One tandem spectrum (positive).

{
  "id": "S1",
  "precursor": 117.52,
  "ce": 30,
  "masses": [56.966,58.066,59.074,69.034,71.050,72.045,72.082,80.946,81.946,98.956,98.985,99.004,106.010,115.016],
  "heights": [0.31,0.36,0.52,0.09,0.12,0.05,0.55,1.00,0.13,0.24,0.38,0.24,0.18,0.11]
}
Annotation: No confident formula. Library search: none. The spectrum may be mixed. It comes off at 156 s.

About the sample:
Source: Zea mays
Acquired on: Thermo Q Exactive Orbitrap
Sample metadata: material: Maize kernel; time: 16 days after pollination; method: positive mode; treatment: control temperature (normal day / normal night); chromatography: Reversed phase; ACE Excel 2 C18-PFP (100 x 2.1mm, 2um)
Data set: 2014 Biotron Experiment Metabolites
Accession: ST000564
